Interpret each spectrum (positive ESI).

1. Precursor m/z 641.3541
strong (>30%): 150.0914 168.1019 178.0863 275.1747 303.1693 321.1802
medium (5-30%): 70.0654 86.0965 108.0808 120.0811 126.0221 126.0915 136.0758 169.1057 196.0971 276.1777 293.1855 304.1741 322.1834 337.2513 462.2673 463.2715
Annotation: The ion at 321.1802 would be the monomer if this is a proton-bound dimer. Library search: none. Formula: undetermined. By mass alone: 120.0811 C8H10N+, 108.0808 C7H10N+, 86.0965 C5H12N+, 70.0654 C4H8N+. RT 3.2 min.

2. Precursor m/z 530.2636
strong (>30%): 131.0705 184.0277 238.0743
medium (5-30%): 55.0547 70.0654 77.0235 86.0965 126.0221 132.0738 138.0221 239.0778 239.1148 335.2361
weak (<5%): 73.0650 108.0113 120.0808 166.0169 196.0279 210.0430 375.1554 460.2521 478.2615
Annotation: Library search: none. Formula: undetermined. By mass alone: 86.0965 C5H12N+, 77.0235 C2H5O3+, 70.0654 C4H8N+, 55.0547 C4H7+. RT 3.1 min.

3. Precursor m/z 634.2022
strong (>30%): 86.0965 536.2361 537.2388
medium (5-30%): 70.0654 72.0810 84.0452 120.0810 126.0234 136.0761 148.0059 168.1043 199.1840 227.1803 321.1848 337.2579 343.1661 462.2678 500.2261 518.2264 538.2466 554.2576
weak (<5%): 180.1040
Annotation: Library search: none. Candidate ion formulas, none certain: C23H42NO15P2+ (score 0.13, explains 93%). By mass alone: 120.0810 C8H10N+, 86.0965 C5H12N+, 84.0452 C4H6NO+, 72.0810 C4H10N+, 70.0654 C4H8N+. RT 3.2 min.

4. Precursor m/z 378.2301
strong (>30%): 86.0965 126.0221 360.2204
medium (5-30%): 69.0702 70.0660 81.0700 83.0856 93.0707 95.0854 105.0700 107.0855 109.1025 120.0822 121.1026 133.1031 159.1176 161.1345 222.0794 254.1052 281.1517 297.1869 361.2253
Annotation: A weak lead: FA 16:1;O amide of taurine, C18H35NO5S, [M+H]+. Confidence 0.66. RT 3.2 min.
Peaks: 69.0702 C5H9+; 70.0660 C4H8N+; 81.0700 C6H9+; 83.0856 C6H11+; 86.0965 C5H12N+; 93.0707 C7H9+; 95.0854 C7H11+; 105.0700 C8H9+; 107.0855 C8H11+; 109.1025 C8H13+; 126.0221 C2H8NO3S+; 159.1176 C12H15+; 222.0794 C8H16NO4S+; 254.1052 C9H20NO5S+; 297.1869 C17H29O2S+; 360.2204 C18H34NO4S+

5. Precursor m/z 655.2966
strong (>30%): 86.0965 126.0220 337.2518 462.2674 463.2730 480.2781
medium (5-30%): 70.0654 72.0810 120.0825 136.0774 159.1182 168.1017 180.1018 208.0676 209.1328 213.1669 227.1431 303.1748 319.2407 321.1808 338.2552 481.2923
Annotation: Best ion formula, uncertain: C28H51N2O11S2+. This scan alone may not settle the call. Confidence 0.71. RT 3.2 min.
Peaks: 70.0654 C4H8N+; 72.0810 C4H10N+; 86.0965 C5H12N+; 126.0220 C2H8NO3S+; 168.1017 C9H14NO2+; 180.1018 C10H14NO2+; 213.1669 C13H25S+; 227.1431 C16H19O+; 321.1808 C17H25N2O4+

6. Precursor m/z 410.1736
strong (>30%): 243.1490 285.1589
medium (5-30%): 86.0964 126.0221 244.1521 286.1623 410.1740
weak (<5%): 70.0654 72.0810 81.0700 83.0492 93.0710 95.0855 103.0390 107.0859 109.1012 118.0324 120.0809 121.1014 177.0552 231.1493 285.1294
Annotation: Best ion formula, uncertain: C19H28N3O5S+. Confidence 0.58. RT 3.2 min.
Peaks: 86.0964 C5H12N+; 126.0221 C2H8NO3S+; 231.1493 C14H19N2O+; 243.1490 C15H19N2O+; 285.1589 C17H21N2O2+; 410.1740 C19H28N3O5S+ (precursor)

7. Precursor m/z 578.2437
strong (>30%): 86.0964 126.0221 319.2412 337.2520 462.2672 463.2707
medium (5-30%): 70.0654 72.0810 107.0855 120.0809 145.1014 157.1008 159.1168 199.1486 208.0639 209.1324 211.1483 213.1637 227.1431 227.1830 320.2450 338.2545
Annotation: [M+H-H2O]+ of C26H45NO10S2; a weak lead is 3-Sulfocholyltaurine, CC(CCC(=O)NCCS(=O)(=O)O)C1CCC2C3C(O)CC4CC(OS(=O)(=O)O)CCC4(C)C3CC(O)C12C or something close to it. Class: Steroids and steroid derivatives. Confidence 0.52. RT 3.2 min.
Ranked candidates: 3-Sulfocholyltaurine, CC(CCC(=O)NCCS(=O)(=O)O)C1CCC2C3C(O)CC4CC(OS(=O)(=O)O)CCC4(C)C3CC(O)C12C as [M+H-H2O]+: 20%; CC(CCC(=O)NCCS(=O)(=O)O)C1CCC2C3C(OS(=O)(=O)O)CC4CC(O)CCC4(C)C3CC(O)C12C as [M+H-H2O]+: 7%; CC(CCC(=O)NCCS(=O)(=O)O)C1CCC2C3C(O)C=C4CC(OS(=O)(=O)O)CCC4(C)C3CCC12C as [M+H]+: 6%; something else: 67%
Peaks: 70.0654 C4H8N+; 72.0810 C4H10N+; 86.0964 C5H12N+; 107.0855 C8H11+; 120.0809 C8H10N+; 126.0221 C2H8NO3S+; 145.1014 C11H13+; 157.1008 C12H13+; 159.1168 C12H15+; 199.1486 C15H19+; 208.0639 C7H14NO4S+; 209.1324 C16H17+; 211.1483 C16H19+; 213.1637 C16H21+; 227.1431 C16H19O+; 227.1830 C14H27S+; 319.2412 C24H31+; 337.2520 C24H33O+; 462.2672 C22H40NO9+

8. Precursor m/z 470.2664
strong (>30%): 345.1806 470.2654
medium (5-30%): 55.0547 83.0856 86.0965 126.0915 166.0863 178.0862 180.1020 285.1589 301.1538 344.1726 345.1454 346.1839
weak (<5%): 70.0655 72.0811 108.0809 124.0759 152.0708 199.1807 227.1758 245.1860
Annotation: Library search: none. Formula: undetermined. By mass alone: 86.0965 C5H12N+, 83.0856 C6H11+, 55.0547 C4H7+. RT 3.2 min.

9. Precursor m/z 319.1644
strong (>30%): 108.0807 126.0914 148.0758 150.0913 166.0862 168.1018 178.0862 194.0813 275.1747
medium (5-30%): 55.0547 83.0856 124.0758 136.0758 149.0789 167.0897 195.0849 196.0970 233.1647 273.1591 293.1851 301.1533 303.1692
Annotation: C17H23N2O4+; most likely C17H22N2O4 as [M+H]+. No structure assigned. Confidence 0.82. RT 3.2 min.
Peaks: 55.0547 C4H7+; 83.0856 C6H11+; 108.0807 C7H10N+; 124.0758 C7H10NO+; 126.0914 C7H12NO+; 136.0758 C8H10NO+; 148.0758 C9H10NO+; 150.0913 C9H12NO+; 166.0862 C9H12NO2+; 168.1018 C9H14NO2+; 178.0862 C10H12NO2+; 194.0813 C10H12NO3+; 196.0970 C10H14NO3+; 233.1647 C14H21N2O+; 273.1591 C16H21N2O2+; 275.1747 C16H23N2O2+; 301.1533 C17H21N2O3+

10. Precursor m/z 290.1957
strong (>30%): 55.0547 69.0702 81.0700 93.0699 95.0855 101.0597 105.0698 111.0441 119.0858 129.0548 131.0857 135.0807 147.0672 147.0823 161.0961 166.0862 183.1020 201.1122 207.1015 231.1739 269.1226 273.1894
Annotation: Composition C14H28NO5+; not identified further. Confidence 0.90. RT 3.1 min.
Peaks: 55.0547 C4H7+; 69.0702 C5H9+; 81.0700 C6H9+; 93.0699 C7H9+; 95.0855 C7H11+; 101.0597 C5H9O2+; 105.0698 C8H9+; 111.0441 C6H7O2+; 119.0858 C9H11+; 129.0548 C6H9O3+; 131.0857 C10H11+; 135.0807 C9H11O+; 161.0961 C11H13O+; 201.1122 C10H17O4+

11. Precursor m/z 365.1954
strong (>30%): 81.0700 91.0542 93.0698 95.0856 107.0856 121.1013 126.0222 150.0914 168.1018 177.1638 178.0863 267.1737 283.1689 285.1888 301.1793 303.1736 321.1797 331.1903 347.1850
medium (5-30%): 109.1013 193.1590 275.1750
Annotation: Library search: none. Formula: undetermined. Precursor loses H2O to 347.1850, CH2O2 + H2O to 301.1793. By mass alone: 121.1013 C9H13+, 109.1013 C8H13+, 107.0856 C8H11+, 95.0856 C7H11+, 93.0698 C7H9+, 91.0542 C7H7+, 81.0700 C6H9+. RT 3.2 min.

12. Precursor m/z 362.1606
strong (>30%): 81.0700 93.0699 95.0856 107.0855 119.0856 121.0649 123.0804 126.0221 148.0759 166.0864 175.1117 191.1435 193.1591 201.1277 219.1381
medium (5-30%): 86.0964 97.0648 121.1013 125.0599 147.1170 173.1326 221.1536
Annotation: Best ion formula, uncertain: C16H28NO6S+. This ion alone may not settle the call. Confidence 0.87. RT 3.2 min.
Peaks: 81.0700 C6H9+; 86.0964 C5H12N+; 93.0699 C7H9+; 95.0856 C7H11+; 97.0648 C6H9O+; 107.0855 C8H11+; 119.0856 C9H11+; 121.0649 C8H9O+; 121.1013 C9H13+; 123.0804 C8H11O+; 125.0599 C7H9O2+; 126.0221 C2H8NO3S+; 147.1170 C11H15+; 148.0759 C9H10NO+; 166.0864 C9H12NO2+; 173.1326 C13H17+; 175.1117 C12H15O+; 191.1435 C13H19O+; 193.1591 C13H21O+; 201.1277 C14H17O+; 219.1381 C14H19O2+; 221.1536 C14H21O2+

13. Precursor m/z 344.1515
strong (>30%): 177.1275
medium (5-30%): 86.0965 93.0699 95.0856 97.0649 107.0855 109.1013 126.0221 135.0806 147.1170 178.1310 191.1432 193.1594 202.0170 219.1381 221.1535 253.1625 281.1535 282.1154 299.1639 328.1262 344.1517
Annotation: C16H26NO5S+; most likely C16H25NO5S as [M+H]+. No structure assigned. Confidence 0.72. RT 3.2 min.
Peaks: 86.0965 C5H12N+; 93.0699 C7H9+; 95.0856 C7H11+; 97.0649 C6H9O+; 107.0855 C8H11+; 109.1013 C8H13+; 126.0221 C2H8NO3S+; 135.0806 C9H11O+; 147.1170 C11H15+; 177.1275 C12H17O+; 191.1432 C13H19O+; 193.1594 C13H21O+; 202.0170 C7H8NO4S+; 219.1381 C14H19O2+; 221.1535 C14H21O2+; 253.1625 C15H25OS+; 282.1154 C14H20NO3S+; 344.1517 C16H26NO5S+ (precursor)

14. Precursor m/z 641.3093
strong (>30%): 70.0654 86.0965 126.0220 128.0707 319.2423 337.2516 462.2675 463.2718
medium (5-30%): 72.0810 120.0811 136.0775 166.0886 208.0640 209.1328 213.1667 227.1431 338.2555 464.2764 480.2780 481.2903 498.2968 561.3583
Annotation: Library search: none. Formula: undetermined. By mass alone: 120.0811 C8H10N+, 86.0965 C5H12N+, 72.0810 C4H10N+, 70.0654 C4H8N+. RT 3.1 min.

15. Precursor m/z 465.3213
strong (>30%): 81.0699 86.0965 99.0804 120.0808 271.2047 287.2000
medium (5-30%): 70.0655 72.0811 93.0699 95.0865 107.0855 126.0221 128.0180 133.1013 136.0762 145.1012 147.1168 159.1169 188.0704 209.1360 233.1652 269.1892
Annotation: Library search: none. Formula: undetermined. By mass alone: 159.1169 C12H15+, 147.1168 C11H15+, 145.1012 C11H13+, 133.1013 C10H13+, 120.0808 C8H10N+, 107.0855 C8H11+, 95.0865 C7H11+, 93.0699 C7H9+, 86.0965 C5H12N+, 81.0699 C6H9+, 72.0811 C4H10N+, 70.0655 C4H8N+. RT 3.2 min.

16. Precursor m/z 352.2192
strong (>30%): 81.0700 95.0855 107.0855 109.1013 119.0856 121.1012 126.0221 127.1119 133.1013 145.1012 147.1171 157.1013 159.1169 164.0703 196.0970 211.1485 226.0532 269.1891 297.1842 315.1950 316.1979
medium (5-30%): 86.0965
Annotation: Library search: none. Formula: undetermined. Precursor loses 2 H2O to 316.1979. By mass alone: 147.1171 C11H15+, 145.1012 C11H13+, 133.1013 C10H13+, 121.1012 C9H13+, 119.0856 C9H11+, 109.1013 C8H13+, 107.0855 C8H11+, 95.0855 C7H11+, 86.0965 C5H12N+, 81.0700 C6H9+. RT 3.2 min.

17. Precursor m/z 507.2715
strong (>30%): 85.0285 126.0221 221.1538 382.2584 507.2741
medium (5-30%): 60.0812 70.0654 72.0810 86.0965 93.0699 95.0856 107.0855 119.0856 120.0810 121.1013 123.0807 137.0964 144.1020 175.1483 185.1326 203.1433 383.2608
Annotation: C23H43N2O8S+; most likely C23H42N2O8S as [M+H]+. No structure assigned. Confidence 0.77. RT 3.2 min.
Ranked candidates for C23H42N2O8S [M+H]+: C[N+](C)(C)CC(CC(=O)[O-])OC(=O)CCCCCCCC=CCCCC(=O)NCCS(=O)(=O)O (in silico): 11%; something else: 89%
Peaks: 60.0812 C3H10N+; 70.0654 C4H8N+; 72.0810 C4H10N+; 85.0285 C4H5O2+; 86.0965 C5H12N+; 93.0699 C7H9+; 95.0856 C7H11+; 107.0855 C8H11+; 119.0856 C9H11+; 120.0810 C8H10N+; 121.1013 C9H13+; 123.0807 C8H11O+; 126.0221 C2H8NO3S+; 137.0964 C9H13O+; 144.1020 C7H14NO2+; 175.1483 C13H19+; 185.1326 C14H17+; 203.1433 C14H19O+; 221.1538 C14H21O2+; 382.2584 C21H36NO5+; 507.2741 C23H43N2O8S+ (precursor)

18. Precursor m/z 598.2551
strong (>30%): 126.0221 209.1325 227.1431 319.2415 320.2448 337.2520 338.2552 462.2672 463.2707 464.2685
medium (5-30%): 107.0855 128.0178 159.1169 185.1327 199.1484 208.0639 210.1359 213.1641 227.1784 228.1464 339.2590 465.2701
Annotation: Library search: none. Formula: undetermined. By mass alone: 159.1169 C12H15+, 107.0855 C8H11+. RT 3.2 min.

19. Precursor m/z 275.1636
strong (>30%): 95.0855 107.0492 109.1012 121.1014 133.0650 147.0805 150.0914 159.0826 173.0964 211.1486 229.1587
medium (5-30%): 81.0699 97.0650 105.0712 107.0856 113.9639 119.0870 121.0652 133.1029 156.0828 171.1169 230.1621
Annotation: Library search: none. Formula: undetermined. Precursor loses CH2O2 to 229.1587, CH2O2 + H2O to 211.1486. By mass alone: 171.1169 C13H15+, 121.1014 C9H13+, 109.1012 C8H13+, 107.0856 C8H11+, 105.0712 C8H9+, 95.0855 C7H11+, 81.0699 C6H9+. RT 3.2 min.

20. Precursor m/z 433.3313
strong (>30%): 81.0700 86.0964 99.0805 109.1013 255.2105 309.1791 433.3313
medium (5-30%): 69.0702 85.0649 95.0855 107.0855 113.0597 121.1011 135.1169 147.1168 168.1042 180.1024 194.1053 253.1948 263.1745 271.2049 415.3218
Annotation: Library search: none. Formula: undetermined. Precursor loses H2O to 415.3218. By mass alone: 147.1168 C11H15+, 135.1169 C10H15+, 121.1011 C9H13+, 109.1013 C8H13+, 107.0855 C8H11+, 95.0855 C7H11+, 86.0964 C5H12N+, 81.0700 C6H9+, 69.0702 C5H9+. RT 3.2 min.

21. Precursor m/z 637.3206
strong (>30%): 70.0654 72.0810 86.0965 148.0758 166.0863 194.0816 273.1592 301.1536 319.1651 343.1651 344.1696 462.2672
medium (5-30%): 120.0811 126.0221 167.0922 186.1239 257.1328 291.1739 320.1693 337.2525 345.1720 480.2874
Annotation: Best ion formula, uncertain: C34H45N4O8+. Confidence 0.51. RT 3.1 min.
Peaks: 70.0654 C4H8N+; 72.0810 C4H10N+; 86.0965 C5H12N+; 120.0811 C8H10N+; 148.0758 C9H10NO+; 166.0863 C9H12NO2+; 186.1239 C8H16N3O2+; 194.0816 C10H12NO3+; 273.1592 C16H21N2O2+; 291.1739 C21H23O+; 301.1536 C17H21N2O3+; 319.1651 C17H23N2O4+; 337.2525 C24H33O+; 343.1651 C19H23N2O4+; 344.1696 C16H26NO7+

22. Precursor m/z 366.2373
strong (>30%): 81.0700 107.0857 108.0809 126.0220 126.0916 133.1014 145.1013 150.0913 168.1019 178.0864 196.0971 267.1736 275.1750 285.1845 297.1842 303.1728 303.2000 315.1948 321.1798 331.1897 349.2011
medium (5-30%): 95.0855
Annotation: Best ion formula, uncertain: C17H33N3NaO4+. This spectrum alone may not be enough to confirm it. Confidence 0.51. RT 3.2 min.
Peaks: 81.0700 C6H9+; 95.0855 C7H11+; 107.0857 C8H11+; 108.0809 C7H10N+; 126.0916 C7H12NO+; 133.1014 C10H13+; 145.1013 C11H13+; 150.0913 C9H12NO+; 168.1019 C9H14NO2+; 178.0864 C10H12NO2+; 196.0971 C10H14NO3+; 321.1798 C15H26N2NaO4+

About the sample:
Species: Mus musculus
Acquired on: Q-Exactive
Preparation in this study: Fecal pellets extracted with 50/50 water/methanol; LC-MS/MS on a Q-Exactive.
This injection: latitude and longitude as deposited: 32.84 N, 117.26 W; dose: 8 weeks; time: collection 2; treatment: room air control; material: feces; cage: 4; medium: high-fat diet; genotype: LDLR knockout; setting: On counter; extract: 50/50 water/methanol
Title: Mouse Fecal Metabolites
Accession: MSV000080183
